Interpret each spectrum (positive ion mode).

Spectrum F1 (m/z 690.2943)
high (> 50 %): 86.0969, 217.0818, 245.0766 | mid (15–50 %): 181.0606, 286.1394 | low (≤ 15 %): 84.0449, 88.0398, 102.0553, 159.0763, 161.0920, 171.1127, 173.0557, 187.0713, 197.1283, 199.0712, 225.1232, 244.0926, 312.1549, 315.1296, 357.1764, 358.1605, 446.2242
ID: Small ions: 173.0557 C6H9N2O4+, 171.1127 C8H15N2O2+, 161.0920 C6H13N2O3+, 159.0763 C6H11N2O3+, 102.0553 C4H8NO2+, 88.0398 C3H6NO2+, 86.0969 C5H12N+, 84.0449 C4H6NO+. Possible markers: 86.0969 (leucine or isoleucine immonium). Formula: undetermined. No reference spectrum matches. RT 2.7 min.

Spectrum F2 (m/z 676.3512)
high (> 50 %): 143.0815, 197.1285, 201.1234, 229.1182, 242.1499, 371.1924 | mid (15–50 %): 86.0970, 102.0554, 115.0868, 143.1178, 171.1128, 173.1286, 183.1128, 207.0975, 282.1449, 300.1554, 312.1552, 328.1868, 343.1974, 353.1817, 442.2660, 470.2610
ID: Small ions: 173.1286 C8H17N2O2+, 171.1128 C8H15N2O2+, 143.1178 C7H15N2O+, 143.0815 C6H11N2O2+, 115.0868 C5H11N2O+, 102.0554 C4H8NO2+, 86.0970 C5H12N+. Possible markers: 86.0970 (leucine or isoleucine immonium). Formula: undetermined. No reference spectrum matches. RT 2.7 min.

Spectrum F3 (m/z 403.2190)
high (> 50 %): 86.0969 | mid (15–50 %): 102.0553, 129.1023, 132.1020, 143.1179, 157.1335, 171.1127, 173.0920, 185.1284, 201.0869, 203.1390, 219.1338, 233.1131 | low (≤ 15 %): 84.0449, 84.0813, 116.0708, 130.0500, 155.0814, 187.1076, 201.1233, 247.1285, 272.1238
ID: C17H31N4O7+; most likely C17H30N4O7 as [M+H]+. No structure assigned. Confidence 0.80. RT 2.7 min.
Assigned peaks: 84.0449 C4H6NO+; 84.0813 C5H10N+; 86.0969 C5H12N+; 102.0553 C4H8NO2+; 116.0708 C5H10NO2+; 129.1023 C6H13N2O+; 130.0500 C5H8NO3+; 132.1020 C6H14NO2+; 143.1179 C7H15N2O+; 155.0814 C7H11N2O2+; 157.1335 C8H17N2O+; 171.1127 C8H15N2O2+; 173.0920 C7H13N2O3+; 185.1284 C9H17N2O2+; 187.1076 C8H15N2O3+; 201.0869 C8H13N2O4+; 201.1233 C9H17N2O3+; 203.1390 C9H19N2O3+; 219.1338 C9H19N2O4+; 233.1131 C9H17N2O5+; 247.1285 C10H19N2O5+; 272.1238 C11H18N3O5+

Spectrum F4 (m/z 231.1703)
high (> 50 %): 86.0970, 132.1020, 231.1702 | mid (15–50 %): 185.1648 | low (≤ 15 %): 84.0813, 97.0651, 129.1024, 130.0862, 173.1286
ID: C11H23N2O3+; most likely C11H22N2O3 as [M+H]+. No structure assigned. Likely class: Carboxylic acids and derivatives. Confidence 0.97. RT 2.7 min.
Assigned peaks: 84.0813 C5H10N+; 86.0970 C5H12N+; 129.1024 C6H13N2O+; 130.0862 C6H12NO2+; 132.1020 C6H14NO2+; 173.1286 C8H17N2O2+; 185.1648 C10H21N2O+; 231.1702 precursor
Chance of each structure for C11H22N2O3 [M+H]+: Valylleucine, CC(C)CC(NC(=O)C(N)C(C)C)C(=O)O 0.25; ValylIsoleucine, CCC(C)C(NC(=O)C(N)C(C)C)C(=O)O 0.11; Leucylvaline, CC(C)CC(N)C(=O)NC(C(=O)O)C(C)C 0.04; not listed 0.60

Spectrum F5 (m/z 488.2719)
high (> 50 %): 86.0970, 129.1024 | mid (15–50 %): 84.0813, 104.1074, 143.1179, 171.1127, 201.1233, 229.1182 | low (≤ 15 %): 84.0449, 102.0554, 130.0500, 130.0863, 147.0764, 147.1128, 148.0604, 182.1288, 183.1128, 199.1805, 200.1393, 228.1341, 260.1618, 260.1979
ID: C21H38N5O8+; most likely C21H37N5O8 as [M+H]+. No structure assigned. Confidence 0.76. RT 2.7 min.
Assigned peaks: 84.0449 C4H6NO+; 84.0813 C5H10N+; 86.0970 C5H12N+; 102.0554 C4H8NO2+; 104.1074 C5H14NO+; 129.1024 C6H13N2O+; 130.0500 C5H8NO3+; 130.0863 C6H12NO2+; 143.1179 C7H15N2O+; 147.0764 C5H11N2O3+; 148.0604 C5H10NO4+; 171.1127 C8H15N2O2+; 182.1288 C9H16N3O+; 183.1128 C9H15N2O2+; 199.1805 C11H23N2O+; 200.1393 C9H18N3O2+; 201.1233 C9H17N2O3+; 228.1341 C10H18N3O3+; 229.1182 C10H17N2O4+; 260.1979 C12H26N3O3+

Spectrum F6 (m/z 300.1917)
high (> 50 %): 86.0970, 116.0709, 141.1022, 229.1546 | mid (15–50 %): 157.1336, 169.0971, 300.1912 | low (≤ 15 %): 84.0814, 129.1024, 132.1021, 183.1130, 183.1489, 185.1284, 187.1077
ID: Tentatively Ala-Pro-Ile, CCC(C)C(NC(=O)C1CCCN1C(=O)C(C)N)C(=O)O or a related isomer (C14H25N3O4, [M+H]+). Confidence 0.52. RT 2.8 min.
Assigned peaks: 84.0814 C5H10N+; 86.0970 C5H12N+; 116.0709 C5H10NO2+; 129.1024 C6H13N2O+; 132.1021 C6H14NO2+; 141.1022 C7H13N2O+; 157.1336 C8H17N2O+; 169.0971 C8H13N2O2+; 185.1284 C9H17N2O2+; 187.1077 C8H15N2O3+; 229.1546 C11H21N2O3+; 300.1912 precursor
Chance of each structure for C14H25N3O4 [M+H]+: Ala-Pro-Ile, CCC(C)C(NC(=O)C1CCCN1C(=O)C(C)N)C(=O)O 0.29; Ala-Ile-Pro, CCC(C)C(NC(=O)C(C)N)C(=O)N1CCCC1C(=O)O 0.09; Ala-Pro-Leu, CC(C)CC(NC(=O)C1CCCN1C(=O)C(C)N)C(=O)O 0.06; Ala-Leu-Pro, CC(C)CC(NC(=O)C(C)N)C(=O)N1CCCC1C(=O)O 0.04; not listed 0.52

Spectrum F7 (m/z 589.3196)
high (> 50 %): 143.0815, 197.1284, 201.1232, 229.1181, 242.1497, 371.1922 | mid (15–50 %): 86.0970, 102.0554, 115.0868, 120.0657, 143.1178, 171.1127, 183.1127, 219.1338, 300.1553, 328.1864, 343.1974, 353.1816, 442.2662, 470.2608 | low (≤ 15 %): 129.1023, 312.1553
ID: Small ions: 171.1127 C8H15N2O2+, 143.1178 C7H15N2O+, 143.0815 C6H11N2O2+, 129.1023 C6H13N2O+, 120.0657 C4H10NO3+, 115.0868 C5H11N2O+, 102.0554 C4H8NO2+, 86.0970 C5H12N+. Possible markers: 86.0970 (leucine or isoleucine immonium). Candidate ion formulas, none certain: C25H45N6O10+ (score 0.41, explains 100%). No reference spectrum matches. RT 2.8 min.

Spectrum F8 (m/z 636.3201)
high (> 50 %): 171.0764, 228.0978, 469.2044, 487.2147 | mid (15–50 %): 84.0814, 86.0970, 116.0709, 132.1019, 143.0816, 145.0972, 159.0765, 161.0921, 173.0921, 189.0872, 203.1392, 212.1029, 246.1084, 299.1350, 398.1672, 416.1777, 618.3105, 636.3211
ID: Precursor loses H2O to 618.3105. Small ions: 173.0921 C7H13N2O3+, 171.0764 C7H11N2O3+, 161.0921 C6H13N2O3+, 159.0765 C6H11N2O3+, 143.0816 C6H11N2O2+, 132.1019 C6H14NO2+, 116.0709 C5H10NO2+, 86.0970 C5H12N+, 84.0814 C5H10N+. Possible markers: 86.0970 (leucine or isoleucine immonium), 84.0814 (lysine or pipecolate immonium). Formula: undetermined. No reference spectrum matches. RT 2.8 min.

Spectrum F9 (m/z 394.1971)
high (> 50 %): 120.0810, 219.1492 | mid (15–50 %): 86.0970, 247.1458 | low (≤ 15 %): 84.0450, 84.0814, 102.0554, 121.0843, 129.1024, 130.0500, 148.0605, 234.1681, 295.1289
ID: Tentatively Val-Phe-Glu, CC(C)C(N)C(=O)NC(Cc1ccccc1)C(=O)NC(CCC(=O)O)C(=O)O or a related isomer (C19H27N3O6, [M+H]+). Likely class: Polypeptides. Confidence 0.70. RT 2.8 min.
Assigned peaks: 84.0450 C4H6NO+; 84.0814 C5H10N+; 86.0970 C5H12N+; 120.0810 C8H10N+; 129.1024 C6H13N2O+; 130.0500 C5H8NO3+; 148.0605 C5H10NO4+; 219.1492 C13H19N2O+; 295.1289 C14H19N2O5+
Chance of each structure for C19H27N3O6 [M+H]+: Val-Phe-Glu, CC(C)C(N)C(=O)NC(Cc1ccccc1)C(=O)NC(CCC(=O)O)C(=O)O 0.70; Phe-Val-Glu, CC(C)C(NC(=O)C(N)Cc1ccccc1)C(=O)NC(CCC(=O)O)C(=O)O 0.04; not listed 0.26

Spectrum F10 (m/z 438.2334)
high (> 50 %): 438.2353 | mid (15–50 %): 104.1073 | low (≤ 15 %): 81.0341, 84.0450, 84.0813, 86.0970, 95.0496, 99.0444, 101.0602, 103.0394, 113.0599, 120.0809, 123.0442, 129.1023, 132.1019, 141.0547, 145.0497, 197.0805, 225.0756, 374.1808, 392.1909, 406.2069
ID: Precursor loses CH4O to 406.2069. Candidate ion formulas, none certain: C19H36NO10+ (score 0.86, explains 95%). Assuming C19H36NO10+: main product ions: 406.2069 C18H32NO9+, 392.1909 C17H30NO9+, 374.1808 C17H28NO8+, 225.0756 C11H13O5+, 197.0805 C10H13O4+, 145.0497 C6H9O4+, 141.0547 C7H9O3+, 123.0442 C7H7O2+, 113.0599 C6H9O2+, 103.0394 C4H7O3+, 101.0602 C5H9O2+, 99.0444 C5H7O2+, 95.0496 C6H7O+, 81.0341 C5H5O+. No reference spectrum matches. RT 2.9 min.

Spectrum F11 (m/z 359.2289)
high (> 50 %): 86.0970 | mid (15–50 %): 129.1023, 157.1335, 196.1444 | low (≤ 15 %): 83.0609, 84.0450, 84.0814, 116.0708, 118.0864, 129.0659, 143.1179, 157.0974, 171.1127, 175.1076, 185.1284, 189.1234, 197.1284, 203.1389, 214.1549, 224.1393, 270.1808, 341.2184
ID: C16H31N4O5+; most likely C16H30N4O5 as [M+H]+. No structure assigned. Confidence 0.86. RT 2.9 min.
Assigned peaks: 84.0450 C4H6NO+; 84.0814 C5H10N+; 86.0970 C5H12N+; 116.0708 C5H10NO2+; 118.0864 C5H12NO2+; 129.0659 C5H9N2O2+; 129.1023 C6H13N2O+; 143.1179 C7H15N2O+; 157.0974 C7H13N2O2+; 157.1335 C8H17N2O+; 171.1127 C8H15N2O2+; 175.1076 C7H15N2O3+; 185.1284 C9H17N2O2+; 189.1234 C8H17N2O3+; 196.1444 C10H18N3O+; 197.1284 C10H17N2O2+; 203.1389 C9H19N2O3+; 214.1549 C10H20N3O2+; 224.1393 C11H18N3O2+; 341.2184 C16H29N4O4+

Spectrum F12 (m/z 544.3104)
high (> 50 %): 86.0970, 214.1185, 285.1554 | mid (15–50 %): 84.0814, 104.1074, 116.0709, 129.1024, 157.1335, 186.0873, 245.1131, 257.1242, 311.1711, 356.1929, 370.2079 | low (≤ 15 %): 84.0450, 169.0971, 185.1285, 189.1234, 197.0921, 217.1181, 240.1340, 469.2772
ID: Tentative composition C27H46NO10+. The call may need more than this one scan. Confidence 0.70. RT 2.9 min.
Assigned peaks: 257.1242 C9H21O8+; 285.1554 C11H25O8+; 311.1711 C13H27O8+; 356.1929 C14H30NO9+; 370.2079 C15H32NO9+

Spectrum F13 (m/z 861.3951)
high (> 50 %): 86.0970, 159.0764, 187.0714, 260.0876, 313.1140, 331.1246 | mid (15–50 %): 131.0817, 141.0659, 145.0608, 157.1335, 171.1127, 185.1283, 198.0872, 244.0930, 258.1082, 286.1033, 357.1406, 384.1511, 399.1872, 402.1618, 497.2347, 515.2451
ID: Small ions: 171.1127 C8H15N2O2+, 159.0764 C6H11N2O3+, 157.1335 C8H17N2O+, 145.0608 C5H9N2O3+, 141.0659 C6H9N2O2+, 86.0970 C5H12N+. Possible markers: 86.0970 (leucine or isoleucine immonium). Formula: undetermined. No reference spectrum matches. RT 2.9 min.

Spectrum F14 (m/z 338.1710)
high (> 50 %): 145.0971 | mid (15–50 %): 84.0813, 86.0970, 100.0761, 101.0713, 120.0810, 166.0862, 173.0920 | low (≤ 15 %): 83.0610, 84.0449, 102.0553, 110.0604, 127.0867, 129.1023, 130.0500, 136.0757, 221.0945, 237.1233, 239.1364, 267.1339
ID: Tentatively Ala-Thr-Phe, CC(N)C(=O)NC(C(=O)NC(Cc1ccccc1)C(=O)O)C(C)O or a related isomer (C16H23N3O5, [M+H]+). Confidence 0.50. RT 2.9 min.
Assigned peaks: 83.0610 C4H7N2+; 84.0449 C4H6NO+; 84.0813 C5H10N+; 86.0970 C5H12N+; 100.0761 C5H10NO+; 101.0713 C4H9N2O+; 110.0604 C6H8NO+; 120.0810 C8H10N+; 127.0867 C6H11N2O+; 129.1023 C6H13N2O+; 136.0757 C8H10NO+; 166.0862 C9H12NO2+; 173.0920 C7H13N2O3+; 237.1233 C12H17N2O3+; 267.1339 C13H19N2O4+

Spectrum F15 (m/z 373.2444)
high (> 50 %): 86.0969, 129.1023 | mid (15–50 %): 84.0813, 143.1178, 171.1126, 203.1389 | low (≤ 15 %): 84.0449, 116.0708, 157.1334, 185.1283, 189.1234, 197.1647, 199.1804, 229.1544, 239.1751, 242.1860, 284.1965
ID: C17H33N4O5+; most likely C17H32N4O5 as [M+H]+. No structure assigned. Confidence 0.89. RT 2.9 min.
Assigned peaks: 84.0449 C4H6NO+; 84.0813 C5H10N+; 86.0969 C5H12N+; 129.1023 C6H13N2O+; 143.1178 C7H15N2O+; 157.1334 C8H17N2O+; 171.1126 C8H15N2O2+; 185.1283 C9H17N2O2+; 189.1234 C8H17N2O3+; 197.1647 C11H21N2O+; 199.1804 C11H23N2O+; 203.1389 C9H19N2O3+; 229.1544 C11H21N2O3+; 242.1860 C12H24N3O2+; 284.1965 C14H26N3O3+

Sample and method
Source given for the study: environmental samples
Instrument: Q Exactive
Setting: sea foam
Material: seawater dissolved organic matter
Extract: PPL solid-phase extraction
Project: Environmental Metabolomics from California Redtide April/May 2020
